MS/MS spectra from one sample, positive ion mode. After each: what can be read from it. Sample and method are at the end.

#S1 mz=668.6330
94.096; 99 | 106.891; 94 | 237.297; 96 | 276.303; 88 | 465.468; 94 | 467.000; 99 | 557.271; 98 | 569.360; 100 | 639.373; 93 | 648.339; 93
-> Ion formula probably C45H82NO2+. A better scan would help confirm this. It comes off at 72.9 min.

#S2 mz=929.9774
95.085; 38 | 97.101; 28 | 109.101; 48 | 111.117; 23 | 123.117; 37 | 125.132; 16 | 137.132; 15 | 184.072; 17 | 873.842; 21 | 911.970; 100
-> Neutral losses: H2O to 911.970. Fragments with one fitting formula: 137.132 C10H17+, 125.132 C9H17+, 123.117 C9H15+, 111.117 C8H15+, 109.101 C8H13+, 97.101 C7H13+, 95.085 C7H11+. It comes off at 73.0 min.

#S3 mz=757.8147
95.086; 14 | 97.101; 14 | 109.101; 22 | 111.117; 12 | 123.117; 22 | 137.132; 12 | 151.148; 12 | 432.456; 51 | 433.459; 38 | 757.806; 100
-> Fragments with one fitting formula: 151.148 C11H19+, 137.132 C10H17+, 123.117 C9H15+, 111.117 C8H15+, 109.101 C8H13+, 97.101 C7H13+, 95.086 C7H11+. It comes off at 73.0 min.

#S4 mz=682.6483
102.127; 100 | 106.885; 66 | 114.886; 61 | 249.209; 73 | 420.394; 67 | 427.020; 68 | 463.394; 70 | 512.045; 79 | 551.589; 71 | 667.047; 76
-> Ion formula probably C46H84NO2+. A better scan would help confirm this. It comes off at 73.1 min.

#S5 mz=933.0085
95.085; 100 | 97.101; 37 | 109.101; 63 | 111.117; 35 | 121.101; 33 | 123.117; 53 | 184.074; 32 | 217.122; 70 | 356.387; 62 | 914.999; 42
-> Neutral losses: H2O to 914.999. Fragments with one fitting formula: 123.117 C9H15+, 121.101 C9H13+, 111.117 C8H15+, 109.101 C8H13+, 97.101 C7H13+, 95.085 C7H11+. It comes off at 73.3 min.

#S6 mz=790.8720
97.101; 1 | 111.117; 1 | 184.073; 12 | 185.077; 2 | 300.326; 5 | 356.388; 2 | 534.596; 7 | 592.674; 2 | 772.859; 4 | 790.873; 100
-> Neutral losses: H2O to 772.859. Fragments with one fitting formula: 111.117 C8H15+, 97.101 C7H13+. It comes off at 73.3 min.

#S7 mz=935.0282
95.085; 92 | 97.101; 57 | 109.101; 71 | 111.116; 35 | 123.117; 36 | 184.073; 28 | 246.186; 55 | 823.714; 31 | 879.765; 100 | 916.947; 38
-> Fragments with one fitting formula: 123.117 C9H15+, 111.116 C8H15+, 109.101 C8H13+, 97.101 C7H13+, 95.085 C7H11+. It comes off at 73.3 min.

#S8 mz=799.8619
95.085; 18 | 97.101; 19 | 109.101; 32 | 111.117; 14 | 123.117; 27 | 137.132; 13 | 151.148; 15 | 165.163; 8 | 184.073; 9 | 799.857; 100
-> Fragments with one fitting formula: 165.163 C12H21+, 151.148 C11H19+, 137.132 C10H17+, 123.117 C9H15+, 111.117 C8H15+, 109.101 C8H13+, 97.101 C7H13+, 95.085 C7H11+. It comes off at 73.3 min.

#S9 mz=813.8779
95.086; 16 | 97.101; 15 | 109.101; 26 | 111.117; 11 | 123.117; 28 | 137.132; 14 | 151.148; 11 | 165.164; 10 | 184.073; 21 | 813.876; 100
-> Fragments with one fitting formula: 165.164 C12H21+, 151.148 C11H19+, 137.132 C10H17+, 123.117 C9H15+, 111.117 C8H15+, 109.101 C8H13+, 97.101 C7H13+, 95.086 C7H11+. It comes off at 73.4 min.

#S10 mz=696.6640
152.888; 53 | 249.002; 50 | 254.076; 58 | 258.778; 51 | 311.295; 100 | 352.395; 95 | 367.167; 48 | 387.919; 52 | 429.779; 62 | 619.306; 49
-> Ion formula probably C47H86NO2+. It comes off at 73.4 min.

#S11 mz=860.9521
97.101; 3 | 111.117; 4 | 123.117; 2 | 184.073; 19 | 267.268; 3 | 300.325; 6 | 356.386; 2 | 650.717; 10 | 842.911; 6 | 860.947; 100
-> Fragments with one fitting formula: 123.117 C9H15+, 111.117 C8H15+, 97.101 C7H13+. It comes off at 73.5 min.

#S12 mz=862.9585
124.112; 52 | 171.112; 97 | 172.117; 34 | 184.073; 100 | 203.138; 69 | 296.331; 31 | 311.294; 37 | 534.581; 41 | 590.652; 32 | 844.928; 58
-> Fragments with one fitting formula: 124.112 C8H14N+. It comes off at 73.6 min.

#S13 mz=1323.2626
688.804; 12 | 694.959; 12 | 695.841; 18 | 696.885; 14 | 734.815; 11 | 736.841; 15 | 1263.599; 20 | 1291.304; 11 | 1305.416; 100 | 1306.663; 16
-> Ion formula probably C90H164NO4+. This ion alone may not settle the call. It comes off at 73.7 min.

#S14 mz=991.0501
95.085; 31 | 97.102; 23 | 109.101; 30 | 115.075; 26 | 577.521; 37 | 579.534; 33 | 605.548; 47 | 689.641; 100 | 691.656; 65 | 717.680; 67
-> Fragments with one fitting formula: 109.101 C8H13+, 97.102 C7H13+, 95.085 C7H11+. It comes off at 73.7 min.

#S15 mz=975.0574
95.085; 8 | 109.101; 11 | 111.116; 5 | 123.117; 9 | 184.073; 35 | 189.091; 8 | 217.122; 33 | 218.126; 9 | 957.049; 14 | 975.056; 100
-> Neutral losses: H2O to 957.049. Fragments with one fitting formula: 123.117 C9H15+, 111.116 C8H15+, 109.101 C8H13+, 95.085 C7H11+. It comes off at 73.8 min.

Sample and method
Sample origin: Homo sapiens
Acquired on: LTQ Orbitrap Velos
Run details: time: 36 h; material: primary lung fibroblasts; treatment: icMERS-CoV infection; method: lipidomics LC-MS/MS, HSST3 column, positive mode
Title: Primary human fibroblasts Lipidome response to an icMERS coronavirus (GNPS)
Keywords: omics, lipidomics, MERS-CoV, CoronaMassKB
